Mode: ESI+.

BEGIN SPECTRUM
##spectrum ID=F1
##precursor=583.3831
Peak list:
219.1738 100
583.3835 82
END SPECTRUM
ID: Ion formula probably C33H51N4O5+. Retention time: 156 s.
Ranked candidates for C33H47N3O5 [M+NH4]+: CC(C)(C)c1cc(Cn2c(=O)[nH]c(=O)n(Cc3cc(C(C)(C)C)c(O)c(C(C)(C)C)c3)c2=O)cc(C(C)(C)C)c1O 0.46; other 0.54
Assigned peaks: 219.1738 C15H23O+; 583.3835 C33H51N4O5+ (precursor)

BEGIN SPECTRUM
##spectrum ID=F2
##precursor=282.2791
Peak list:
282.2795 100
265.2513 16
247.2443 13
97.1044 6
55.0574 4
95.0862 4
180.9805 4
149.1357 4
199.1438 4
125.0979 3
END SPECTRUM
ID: Ion C18H36NO+, likely [M+H]+ of C18H35NO; structure open. Retention time: 157 s.

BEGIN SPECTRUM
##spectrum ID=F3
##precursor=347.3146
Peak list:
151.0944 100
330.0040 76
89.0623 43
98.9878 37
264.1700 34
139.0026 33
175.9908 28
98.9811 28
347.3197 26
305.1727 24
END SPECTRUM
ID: Composition C20H43O4+; not identified further. This scan alone may not settle the call. Retention time: 157 s.

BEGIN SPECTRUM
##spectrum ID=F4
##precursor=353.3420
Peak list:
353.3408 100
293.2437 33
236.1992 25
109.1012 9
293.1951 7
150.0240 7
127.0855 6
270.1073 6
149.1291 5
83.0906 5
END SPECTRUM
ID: Ion formula probably C23H45O2+. This scan alone may not settle the call. Retention time: 158 s.

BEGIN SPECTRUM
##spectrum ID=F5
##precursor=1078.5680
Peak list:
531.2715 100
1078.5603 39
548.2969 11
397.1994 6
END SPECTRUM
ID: Ion formula probably C66H80NO12+. This ion alone may not settle the call. Some main peaks are unassigned, so the spectrum may be mixed. Retention time: 159 s.

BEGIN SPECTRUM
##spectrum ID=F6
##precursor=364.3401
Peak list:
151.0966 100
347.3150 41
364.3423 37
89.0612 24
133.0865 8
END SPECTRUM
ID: Likely 2-[2-(2-tetradecoxyethoxy)ethoxy]ethanol, CCCCCCCCCCCCCCOCCOCCOCCO or a close isomer (C20H42O4, [M+NH4]+). Class: Organooxygen compounds. Retention time: 160 s.
Ranked candidates for C20H42O4 [M+NH4]+: 2-[2-(2-tetradecoxyethoxy)ethoxy]ethanol, CCCCCCCCCCCCCCOCCOCCOCCO 0.72; other 0.28
Assigned peaks: 151.0966 C6H15O4+; 347.3150 C20H43O4+ loss of NH3; 364.3423 C20H46NO4+ (precursor)

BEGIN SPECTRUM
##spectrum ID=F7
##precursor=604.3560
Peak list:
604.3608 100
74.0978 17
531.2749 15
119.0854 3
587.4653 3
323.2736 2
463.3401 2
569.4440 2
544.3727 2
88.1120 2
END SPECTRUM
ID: Precursor loses C2H8NO4P to 463.3401. By mass alone: 119.0854 C9H11+, 88.1120 C5H14N+. Retention time: 167 s.

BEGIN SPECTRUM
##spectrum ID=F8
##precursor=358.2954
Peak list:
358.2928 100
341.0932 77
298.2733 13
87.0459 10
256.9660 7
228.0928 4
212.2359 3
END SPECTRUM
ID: Ion formula probably C20H40NO4+. The call may need more than this one scan. Retention time: 170 s.

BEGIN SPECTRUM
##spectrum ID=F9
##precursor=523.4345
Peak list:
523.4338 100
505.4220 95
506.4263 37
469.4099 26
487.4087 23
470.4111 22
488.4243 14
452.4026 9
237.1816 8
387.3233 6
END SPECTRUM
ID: Ion formula probably C32H59O5+. This scan alone may not settle the call. Retention time: 170 s.
Assigned peaks: 470.4111 C32H54O2+•; 488.4243 C32H56O3+•; 505.4220 C32H57O4+ loss of H2O; 523.4338 C32H59O5+ (precursor)

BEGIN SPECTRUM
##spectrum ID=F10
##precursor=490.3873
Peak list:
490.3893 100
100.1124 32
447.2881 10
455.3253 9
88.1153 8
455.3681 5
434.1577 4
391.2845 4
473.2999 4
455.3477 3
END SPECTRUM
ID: Ion formula probably C30H52NO4+. Retention time: 173 s.

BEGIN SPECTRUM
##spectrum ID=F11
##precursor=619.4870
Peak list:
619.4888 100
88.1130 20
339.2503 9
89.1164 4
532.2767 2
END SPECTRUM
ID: Ion formula probably C36H68NaO6+. This scan alone may not settle the call. Retention time: 174 s.

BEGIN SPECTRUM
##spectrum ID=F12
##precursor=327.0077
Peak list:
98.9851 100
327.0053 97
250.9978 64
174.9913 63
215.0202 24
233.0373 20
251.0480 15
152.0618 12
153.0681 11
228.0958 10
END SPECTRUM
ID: Ion formula probably C9H19Cl3O4P+. This scan alone may not settle the call. Retention time: 176 s.

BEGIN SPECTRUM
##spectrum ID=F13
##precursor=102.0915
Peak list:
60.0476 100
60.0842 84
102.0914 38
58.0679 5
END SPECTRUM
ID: Ion formula probably C5H12NO+. Retention time: 178 s.

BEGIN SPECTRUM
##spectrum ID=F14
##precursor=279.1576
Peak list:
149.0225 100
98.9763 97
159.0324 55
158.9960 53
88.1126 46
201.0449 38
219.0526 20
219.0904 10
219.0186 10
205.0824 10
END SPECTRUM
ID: Probably not a sample metabolite as such: calcium adduct ion, CaC10H27N2O4+. Retention time: 178 s.

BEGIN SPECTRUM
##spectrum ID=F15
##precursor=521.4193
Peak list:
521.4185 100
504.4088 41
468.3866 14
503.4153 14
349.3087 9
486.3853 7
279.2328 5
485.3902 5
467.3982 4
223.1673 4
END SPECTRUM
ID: Ion formula probably C32H57O5+. Retention time: 179 s.

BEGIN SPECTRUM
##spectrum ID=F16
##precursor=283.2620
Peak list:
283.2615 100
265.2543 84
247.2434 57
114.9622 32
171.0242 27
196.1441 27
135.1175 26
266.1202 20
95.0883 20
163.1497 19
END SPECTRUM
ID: Composition C18H35O2+; not identified further. Retention time: 180 s.

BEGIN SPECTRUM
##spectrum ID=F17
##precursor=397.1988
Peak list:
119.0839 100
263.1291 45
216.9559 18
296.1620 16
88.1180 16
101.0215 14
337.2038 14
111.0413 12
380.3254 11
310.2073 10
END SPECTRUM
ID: Ion formula probably C24H29O5+. This scan alone may not settle the call. Retention time: 180 s.

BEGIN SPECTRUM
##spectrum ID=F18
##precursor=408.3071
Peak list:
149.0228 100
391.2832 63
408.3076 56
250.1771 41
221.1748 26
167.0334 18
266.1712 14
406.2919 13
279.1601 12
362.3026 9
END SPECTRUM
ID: Precursor loses NH3 to 391.2832. Tentative formulas, best first: C22H43NNaO4+, score 0.10. Retention time: 181 s.

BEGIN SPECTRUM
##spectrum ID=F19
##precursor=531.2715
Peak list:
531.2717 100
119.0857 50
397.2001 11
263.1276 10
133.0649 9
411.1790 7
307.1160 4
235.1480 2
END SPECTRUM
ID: Tentative formulas, best first: C33H39O6+, score 0.50; C25H43N2O8S+, score 0.10. Under C33H39O6+: assigned ions: 411.1790 C24H27O6+, 397.2001 C24H29O5+, 307.1160 C16H19O6+, 263.1276 C15H19O4+, 235.1480 C18H19+, 133.0649 C9H9O+, 119.0857 C9H11+. Retention time: 181 s.

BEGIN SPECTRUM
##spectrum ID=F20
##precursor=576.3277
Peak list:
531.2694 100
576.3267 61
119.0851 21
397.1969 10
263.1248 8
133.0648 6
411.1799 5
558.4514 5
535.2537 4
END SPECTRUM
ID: Precursor loses C2H7N to 531.2694. Tentative formulas, best first: C28H51NO9P+, score 0.63; C33H47NNaO6+, score 0.08. The first would be C28H50NO9P as [M+H]+. Under C28H51NO9P+: assigned ions: 531.2694 C26H44O9P+, 411.1799 C17H32O9P+, 397.1969 C17H34O8P+, 133.0648 C9H9O+, 119.0851 C9H11+. Retention time: 182 s.

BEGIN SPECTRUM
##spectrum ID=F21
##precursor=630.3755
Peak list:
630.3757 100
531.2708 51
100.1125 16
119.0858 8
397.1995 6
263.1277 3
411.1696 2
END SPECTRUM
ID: By mass alone: 119.0858 C9H11+, 100.1125 C6H14N+. Retention time: 182 s.

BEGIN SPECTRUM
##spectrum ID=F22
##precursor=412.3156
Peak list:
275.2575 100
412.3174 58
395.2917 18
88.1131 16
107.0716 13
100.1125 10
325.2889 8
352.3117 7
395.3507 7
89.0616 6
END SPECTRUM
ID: Precursor loses NH3 to 395.2917. Tentative formulas, best first: C22H42N3O4+, score 0.86. The first would be C22H41N3O4 as [M+H]+. Under C22H42N3O4+: fragments: 395.2917 C22H39N2O4+, 275.2575 C16H35O3+, 100.1125 C6H14N+. Retention time: 183 s.

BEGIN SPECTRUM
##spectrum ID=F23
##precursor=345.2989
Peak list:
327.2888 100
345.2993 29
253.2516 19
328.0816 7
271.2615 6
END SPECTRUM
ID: A weak lead: MG 17:0, C20H40O4, [M+H]+. Retention time: 186 s.
Assigned peaks: 253.2516 C17H33O+ loss of C3H8O3; 271.2615 C17H35O2+ loss of C3H6O2; 327.2888 C20H39O3+ loss of H2O; 345.2993 C20H41O4+ (precursor)

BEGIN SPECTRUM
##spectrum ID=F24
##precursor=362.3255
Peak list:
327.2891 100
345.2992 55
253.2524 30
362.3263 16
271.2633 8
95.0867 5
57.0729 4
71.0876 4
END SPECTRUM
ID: Likely the lipid MG 17:0 (C20H40O4, [M+NH4]+). Retention time: 186 s.
Assigned peaks: 253.2524 C17H33O+; 271.2633 C17H35O2+ loss of C3H9NO2; 327.2891 C20H39O3+ loss of H2O + NH3; 345.2992 C20H41O4+ loss of NH3; 362.3263 C20H44NO4+ (precursor)

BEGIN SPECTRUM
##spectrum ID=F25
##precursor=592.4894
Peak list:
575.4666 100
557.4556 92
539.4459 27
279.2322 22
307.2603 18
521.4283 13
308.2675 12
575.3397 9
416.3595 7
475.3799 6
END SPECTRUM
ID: Precursor loses NH3 to 575.4666, H2O + NH3 to 557.4556. Tentative formulas, best first: C34H67NNaO5+, score 0.09. Retention time: 187 s.

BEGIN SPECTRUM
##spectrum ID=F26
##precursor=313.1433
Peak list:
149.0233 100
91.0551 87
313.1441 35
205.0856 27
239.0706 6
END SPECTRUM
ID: Likely Benzyl butyl phthalate, CCCCOC(=O)c1ccccc1C(=O)OCc1ccccc1 or a close isomer (C19H20O4, [M+H]+). Class: Benzene and substituted derivatives. Retention time: 188 s.
Ranked candidates for C19H20O4 [M+H]+: Benzyl butyl phthalate, CCCCOC(=O)c1ccccc1C(=O)OCc1ccccc1 0.45; other 0.55
Assigned peaks: 91.0551 C7H7+; 149.0233 C8H5O3+; 205.0856 C12H13O3+; 239.0706 C15H11O3+ loss of C4H10O; 313.1441 C19H21O4+ (precursor)

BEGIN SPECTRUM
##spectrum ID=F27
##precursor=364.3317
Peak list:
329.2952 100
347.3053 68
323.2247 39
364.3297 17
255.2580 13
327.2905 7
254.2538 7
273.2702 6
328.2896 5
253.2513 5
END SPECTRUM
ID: Precursor loses NH3 to 347.3053, H2O + NH3 to 329.2952. Retention time: 188 s.

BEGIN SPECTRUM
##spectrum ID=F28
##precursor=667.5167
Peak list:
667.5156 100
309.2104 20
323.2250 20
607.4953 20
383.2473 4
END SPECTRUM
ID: Precursor loses C2H4O2 to 607.4953. Tentative formulas, best first: C38H72N2O5P+, score 0.11. Retention time: 190 s.

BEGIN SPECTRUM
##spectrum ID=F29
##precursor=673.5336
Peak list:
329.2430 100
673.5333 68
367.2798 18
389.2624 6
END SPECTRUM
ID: Tentative formulas, best first: C37H73N2O8+, score 0.23. Retention time: 190 s.

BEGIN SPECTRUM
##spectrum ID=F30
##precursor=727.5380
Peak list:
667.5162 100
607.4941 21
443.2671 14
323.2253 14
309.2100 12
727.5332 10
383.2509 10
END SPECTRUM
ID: Precursor loses C2H4O2 to 667.5162. Tentative formulas, best first: C38H81O8P2+, score 0.22; C40H76N2O7P+, score 0.13. Retention time: 190 s.

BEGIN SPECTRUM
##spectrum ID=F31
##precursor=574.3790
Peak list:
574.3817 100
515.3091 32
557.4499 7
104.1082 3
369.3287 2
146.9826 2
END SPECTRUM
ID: Ion C28H58NNaO7P+, likely [M+Na]+ of C28H58NO7P; structure open. Class: Glycerophospholipids. Retention time: 191 s.
Assigned peaks: 146.9826 C2H5NaO4P+; 515.3091 C25H49NaO7P+ loss of C3H9N; 574.3817 C28H58NNaO7P+ (precursor)

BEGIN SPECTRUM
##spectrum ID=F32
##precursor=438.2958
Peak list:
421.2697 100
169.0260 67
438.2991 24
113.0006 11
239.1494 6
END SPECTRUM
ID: Precursor loses NH3 to 421.2697. Tentative formulas, best first: C21H45NO6P+, score 0.81; C26H41NNaO3+, score 0.09. Under C21H45NO6P+: fragments: 421.2697 C21H42O6P+, 169.0260 C4H10O5P+, 113.0006 CH6O4P+. Retention time: 198 s.

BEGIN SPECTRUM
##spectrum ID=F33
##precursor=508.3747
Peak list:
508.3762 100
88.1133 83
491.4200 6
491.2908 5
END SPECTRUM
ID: Ion formula probably C28H55KNO4+. This ion alone may not settle the call. Retention time: 200 s.

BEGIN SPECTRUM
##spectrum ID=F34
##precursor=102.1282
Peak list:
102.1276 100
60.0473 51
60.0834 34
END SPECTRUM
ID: Ion formula probably C6H16N+. Retention time: 201 s.

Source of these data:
Organism or sample type: Homo sapiens
Method: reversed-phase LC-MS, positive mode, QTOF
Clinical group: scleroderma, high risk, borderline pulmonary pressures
Treatment: rest
Material: plasma
Project: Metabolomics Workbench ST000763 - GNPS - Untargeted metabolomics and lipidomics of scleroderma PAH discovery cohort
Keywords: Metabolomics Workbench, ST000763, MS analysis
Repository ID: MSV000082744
